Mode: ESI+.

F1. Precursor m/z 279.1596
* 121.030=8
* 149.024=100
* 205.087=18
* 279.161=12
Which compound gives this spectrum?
Tentatively Dibutyl phthalate, CCCCOC(=O)c1ccccc1C(=O)OCCCC or a related isomer (C16H22O4, [M+H]+). Class: Benzene and substituted derivatives. Confidence 0.52. tR 222 s.
Peaks:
  279.161 precursor
  205.087 C12H13O3+ (C4H10O lost)
  149.024 C8H5O3+ (C8H18O lost)
  121.030 C7H5O2+ (C9H18O2 lost)
Chance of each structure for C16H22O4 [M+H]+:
  Octyl hydrogen phthalate, CCCCCCCCOC(=O)c1ccccc1C(=O)O, p=0.30
  Dibutyl phthalate, CCCCOC(=O)c1ccccc1C(=O)OCCCC, p=0.11
  Butyl isobutyl phthalate, CCCCOC(=O)c1ccccc1C(=O)OCC(C)C, p=0.06
  Diisobutyl phthalate, CC(C)COC(=O)c1ccccc1C(=O)OCC(C)C, p=0.05
  not listed, p=0.48

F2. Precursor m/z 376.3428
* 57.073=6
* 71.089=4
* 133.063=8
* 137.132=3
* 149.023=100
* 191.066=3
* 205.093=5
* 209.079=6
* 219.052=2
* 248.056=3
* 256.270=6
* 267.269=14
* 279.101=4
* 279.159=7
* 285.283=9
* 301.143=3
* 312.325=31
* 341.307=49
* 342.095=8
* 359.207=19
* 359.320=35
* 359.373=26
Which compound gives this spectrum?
Best ion formula, uncertain: C21H46NO4+. tR 222 s.

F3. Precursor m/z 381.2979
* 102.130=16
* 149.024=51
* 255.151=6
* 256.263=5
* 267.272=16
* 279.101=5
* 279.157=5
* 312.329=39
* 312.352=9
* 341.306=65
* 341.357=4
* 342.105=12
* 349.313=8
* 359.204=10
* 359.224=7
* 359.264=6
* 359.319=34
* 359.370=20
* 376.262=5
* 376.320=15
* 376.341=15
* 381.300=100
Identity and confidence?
Best ion formula, uncertain: C21H42NaO4+. This ion alone may not settle the call. tR 222 s.

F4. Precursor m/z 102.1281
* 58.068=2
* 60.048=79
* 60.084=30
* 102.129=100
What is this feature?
Best ion formula, uncertain: C6H16N+. tR 227 s.

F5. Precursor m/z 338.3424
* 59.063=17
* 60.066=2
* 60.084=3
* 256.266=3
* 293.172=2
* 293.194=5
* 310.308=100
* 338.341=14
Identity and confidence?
Best ion formula, uncertain: C22H44NO+. A better scan would help confirm this. tR 227 s.

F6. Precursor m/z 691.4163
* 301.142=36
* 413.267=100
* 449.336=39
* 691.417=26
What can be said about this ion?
Best ion formula, uncertain: C40H60NaO8+. Confidence 0.65. tR 228 s.

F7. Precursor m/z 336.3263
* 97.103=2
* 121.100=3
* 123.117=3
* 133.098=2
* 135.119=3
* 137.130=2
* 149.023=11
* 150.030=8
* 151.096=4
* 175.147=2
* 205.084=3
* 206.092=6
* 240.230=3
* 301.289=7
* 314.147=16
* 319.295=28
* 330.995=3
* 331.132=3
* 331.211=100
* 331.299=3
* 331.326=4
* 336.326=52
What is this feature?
Best ion formula, uncertain: C22H42NO+. A better scan would help confirm this. Some main peaks are unassigned, so the spectrum may be mixed. tR 230 s.

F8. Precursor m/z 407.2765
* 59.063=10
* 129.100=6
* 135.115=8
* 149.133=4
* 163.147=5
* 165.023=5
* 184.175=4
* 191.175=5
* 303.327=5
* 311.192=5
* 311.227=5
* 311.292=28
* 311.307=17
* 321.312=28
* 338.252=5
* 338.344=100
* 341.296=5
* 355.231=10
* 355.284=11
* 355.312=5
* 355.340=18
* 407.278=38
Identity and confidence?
Best ion formula, uncertain: C24H39O5+. A better scan would help confirm this. Some main peaks are unassigned, so the spectrum may be mixed. tR 234 s.

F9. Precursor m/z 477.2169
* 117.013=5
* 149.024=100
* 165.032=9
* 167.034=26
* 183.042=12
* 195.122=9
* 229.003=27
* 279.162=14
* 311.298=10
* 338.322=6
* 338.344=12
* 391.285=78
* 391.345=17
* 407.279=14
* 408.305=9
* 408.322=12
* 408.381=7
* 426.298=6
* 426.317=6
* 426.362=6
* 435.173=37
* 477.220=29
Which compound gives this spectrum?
Best ion formula, uncertain: C22H39O7P2+. A better scan would help confirm this. Confidence 0.72. tR 235 s.
Peaks:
  477.220 precursor
  435.173 C19H33O7P2+ (C3H6 lost)
  229.003 C5H11O6P2+
  167.034 C8H7O4+
  165.032 C5H10O4P+
  149.024 C8H5O3+

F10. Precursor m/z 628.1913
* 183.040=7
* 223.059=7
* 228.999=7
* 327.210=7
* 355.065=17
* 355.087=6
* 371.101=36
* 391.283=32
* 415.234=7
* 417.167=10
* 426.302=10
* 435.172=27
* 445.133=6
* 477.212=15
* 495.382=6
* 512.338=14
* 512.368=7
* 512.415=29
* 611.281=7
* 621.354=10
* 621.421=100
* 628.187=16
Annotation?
Reads as siloxane background ion. A better scan would help confirm this. Confidence 0.93. tR 236 s.

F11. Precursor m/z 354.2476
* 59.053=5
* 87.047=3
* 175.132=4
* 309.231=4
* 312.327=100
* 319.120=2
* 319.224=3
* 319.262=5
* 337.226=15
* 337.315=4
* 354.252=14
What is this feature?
Best ion formula, uncertain: C16H36NO7+. This spectrum alone may not be enough to confirm it. Some main peaks are unassigned, so the spectrum may be mixed. tR 238 s.

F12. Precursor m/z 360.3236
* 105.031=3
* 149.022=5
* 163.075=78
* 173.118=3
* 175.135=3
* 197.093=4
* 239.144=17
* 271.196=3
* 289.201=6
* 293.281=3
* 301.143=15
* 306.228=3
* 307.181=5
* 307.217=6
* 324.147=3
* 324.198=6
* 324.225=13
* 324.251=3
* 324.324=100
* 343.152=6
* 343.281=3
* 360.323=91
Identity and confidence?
Composition C22H43NNaO+; not identified further. This ion alone may not settle the call. tR 240 s.

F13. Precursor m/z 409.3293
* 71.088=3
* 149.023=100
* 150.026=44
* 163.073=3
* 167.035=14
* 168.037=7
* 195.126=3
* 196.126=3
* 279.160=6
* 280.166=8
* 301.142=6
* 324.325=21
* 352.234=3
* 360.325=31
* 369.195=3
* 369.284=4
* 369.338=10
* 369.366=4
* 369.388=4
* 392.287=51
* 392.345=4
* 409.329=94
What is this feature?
Best ion formula, uncertain: C23H46NaO4+. This ion alone may not settle the call. tR 241 s.

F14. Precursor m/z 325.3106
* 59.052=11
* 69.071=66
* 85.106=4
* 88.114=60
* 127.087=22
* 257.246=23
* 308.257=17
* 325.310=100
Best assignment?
Best ion formula, uncertain: C21H41O2+. A better scan would help confirm this. tR 249 s.

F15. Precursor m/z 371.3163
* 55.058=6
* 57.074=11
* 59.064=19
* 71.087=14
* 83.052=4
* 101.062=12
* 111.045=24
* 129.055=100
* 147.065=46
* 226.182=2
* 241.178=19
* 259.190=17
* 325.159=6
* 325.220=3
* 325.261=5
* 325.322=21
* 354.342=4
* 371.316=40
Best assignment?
Best ion formula, uncertain: C22H43O4+. This ion alone may not settle the call. Confidence 0.70. tR 250 s.
Peaks:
  371.316 precursor
  259.190 C14H27O4+ (C8H16 lost)
  147.065 C6H11O4+
  129.055 C6H9O3+
  111.045 C6H7O2+
  71.087 C5H11+

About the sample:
Organism or sample type: Mus musculus
This injection: method: QTOF positive mode; time: 1 year old; sex: male; material: retinal tissue
Project: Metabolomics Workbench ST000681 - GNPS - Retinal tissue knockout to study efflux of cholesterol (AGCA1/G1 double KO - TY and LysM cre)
